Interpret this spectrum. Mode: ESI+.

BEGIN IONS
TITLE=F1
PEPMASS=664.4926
81.0213 6
111.0728 9
123.0766 5
128.9137 5
184.8552 4
228.9591 6
242.8254 4
299.2345 4 C21H31O+
495.2665 4
509.4519 100
510.4564 49
511.4571 10
519.2614 8
622.0300 4
END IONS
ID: Ion formula probably C35H71NO8P+. Class: Glycerophospholipids. Confidence 0.85. Retention 6.1 min.

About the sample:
Species: Xenorhabdus hominickii
MS platform: impact HD
Preparation in this study: Culture extracts by C18 SPE, resuspended in 80% methanol with amitriptyline standard; UltiMate 3000 UPLC, Kinetex C18 column (50x2.1 mm), Maxis Q-TOF, ESI positive, 5-100% acetonitrile gradient.
Study design: Four DSMZ bacterial strains were cultured in four DSMZ media at two temperatures and extracted with methanol or water by C18 SPE. The exometabolome was profiled by LC-MS/MS to validate the predicted ngercheumicin nonribosomal peptide cluster of Photobacterium galatheae.
Setting: growth temperature 30 C
Medium: DSMZ medium 514
Extract: water
Strain: DSM 17903
Title: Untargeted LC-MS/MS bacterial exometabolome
Tags: Natural products
Repository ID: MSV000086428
